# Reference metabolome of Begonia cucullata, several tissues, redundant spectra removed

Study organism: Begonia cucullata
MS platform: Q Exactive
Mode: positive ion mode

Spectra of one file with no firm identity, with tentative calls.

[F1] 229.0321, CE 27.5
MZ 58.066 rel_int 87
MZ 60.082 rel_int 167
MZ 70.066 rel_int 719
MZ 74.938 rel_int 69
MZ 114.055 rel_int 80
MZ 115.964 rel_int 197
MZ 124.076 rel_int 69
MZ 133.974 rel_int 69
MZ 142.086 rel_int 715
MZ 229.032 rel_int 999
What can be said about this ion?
Not annotated.

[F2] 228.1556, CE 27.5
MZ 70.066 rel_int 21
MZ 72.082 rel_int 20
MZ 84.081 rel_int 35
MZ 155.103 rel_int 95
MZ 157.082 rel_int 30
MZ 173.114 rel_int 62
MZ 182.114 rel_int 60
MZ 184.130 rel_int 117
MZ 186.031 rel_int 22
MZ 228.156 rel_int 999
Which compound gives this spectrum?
Precursor loses C2H6O to 182.114.

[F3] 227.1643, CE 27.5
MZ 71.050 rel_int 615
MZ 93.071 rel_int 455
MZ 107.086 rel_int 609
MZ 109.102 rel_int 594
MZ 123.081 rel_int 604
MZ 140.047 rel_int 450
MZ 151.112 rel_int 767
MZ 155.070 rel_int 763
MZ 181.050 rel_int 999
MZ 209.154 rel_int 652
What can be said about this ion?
Precursor loses H2O to 209.154. Low-mass fragments fit 155.070 C8H11O3+, 151.112 C10H15O+, 123.081 C8H11O+, 109.102 C8H13+, 107.086 C8H11+, 93.071 C7H9+.

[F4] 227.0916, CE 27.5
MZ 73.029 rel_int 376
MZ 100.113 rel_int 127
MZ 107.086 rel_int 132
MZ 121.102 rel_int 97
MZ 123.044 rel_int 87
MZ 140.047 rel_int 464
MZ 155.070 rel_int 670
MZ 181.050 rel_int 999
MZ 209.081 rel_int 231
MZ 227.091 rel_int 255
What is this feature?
[M+H]+ of C11H14O5; best candidate, uncertain: COc1cc(C(=O)CCO)cc(OC)c1O. Class: Organooxygen compounds. Confidence 0.65.
Assigned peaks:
  m/z 73.029 C3H5O2+
  m/z 107.086 C8H11+
  m/z 121.102 C9H13+
  m/z 123.044 C7H7O2+
  m/z 140.047 C7H8O3+•
  m/z 155.070 C8H11O3+ loss of C3H4O2
  m/z 181.050 C9H9O4+ loss of C2H6O
  m/z 209.081 C11H13O4+ loss of H2O
  m/z 227.091 C11H15O5+ precursor
Possible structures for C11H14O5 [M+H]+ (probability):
  COc1cc(C(=O)CCO)cc(OC)c1O: 0.65
  other: 0.35

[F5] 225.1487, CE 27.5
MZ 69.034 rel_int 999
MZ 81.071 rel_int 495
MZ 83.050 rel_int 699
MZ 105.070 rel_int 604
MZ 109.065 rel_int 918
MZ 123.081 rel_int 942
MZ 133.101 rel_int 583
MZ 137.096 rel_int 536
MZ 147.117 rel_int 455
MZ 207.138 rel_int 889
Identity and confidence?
Ion C13H21O3+, likely [M+H]+ of C13H20O3; structure open. Confidence 0.88.
Assigned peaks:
  m/z 69.034 C4H5O+
  m/z 81.071 C6H9+
  m/z 83.050 C5H7O+
  m/z 105.070 C8H9+
  m/z 109.065 C7H9O+
  m/z 123.081 C8H11O+
  m/z 133.101 C10H13+ loss of C3H8O3
  m/z 137.096 C9H13O+ loss of C4H8O2
  m/z 147.117 C11H15+ loss of C2H6O3
  m/z 207.138 C13H19O2+ loss of H2O

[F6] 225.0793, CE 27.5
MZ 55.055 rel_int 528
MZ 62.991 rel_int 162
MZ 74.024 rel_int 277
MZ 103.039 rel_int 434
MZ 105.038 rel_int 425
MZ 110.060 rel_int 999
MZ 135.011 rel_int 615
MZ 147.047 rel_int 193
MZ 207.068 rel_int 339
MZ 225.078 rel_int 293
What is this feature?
Low-mass fragments fit 110.060 C6H8NO+, 103.039 C4H7O3+.

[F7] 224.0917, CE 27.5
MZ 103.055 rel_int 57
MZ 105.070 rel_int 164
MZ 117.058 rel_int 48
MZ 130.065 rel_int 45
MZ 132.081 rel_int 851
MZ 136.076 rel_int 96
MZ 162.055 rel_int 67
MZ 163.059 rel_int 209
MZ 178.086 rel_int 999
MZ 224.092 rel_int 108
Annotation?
[M+H]+ of C11H13NO4; best candidate, uncertain: 2-(carboxymethylamino)-3-phenylpropanoic acid, O=C(O)CNC(Cc1ccccc1)C(=O)O. Confidence 0.50.
Assigned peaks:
  m/z 103.055 C8H7+
  m/z 105.070 C8H9+
  m/z 130.065 C9H8N+ loss of C2H6O4
  m/z 132.081 C9H10N+ loss of C2H4O4
  m/z 136.076 C8H10NO+ loss of C3H4O3
  m/z 162.055 C9H8NO2+ loss of C2H6O2
  m/z 178.086 C10H12NO2+ loss of CH2O2
  m/z 224.092 C11H14NO4+ precursor
Possible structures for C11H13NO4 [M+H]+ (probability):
  2-(carboxymethylamino)-3-phenylpropanoic acid, O=C(O)CNC(Cc1ccccc1)C(=O)O: 0.50
  other: 0.50

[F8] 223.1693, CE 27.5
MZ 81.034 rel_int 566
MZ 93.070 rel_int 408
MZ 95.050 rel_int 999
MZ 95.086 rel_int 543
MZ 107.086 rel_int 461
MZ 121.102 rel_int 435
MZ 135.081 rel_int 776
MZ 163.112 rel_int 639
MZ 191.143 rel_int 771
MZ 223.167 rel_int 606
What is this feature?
Ranked ion formulas (unconfirmed): C14H23O2+, score 0.91. Assuming C14H23O2+: peaks explained: 191.143 C13H19O+, 163.112 C11H15O+, 135.081 C9H11O+, 121.102 C9H13+, 107.086 C8H11+, 95.086 C7H11+, 95.050 C6H7O+, 93.070 C7H9+, 81.034 C5H5O+. Precursor loses CH4O to 191.143.
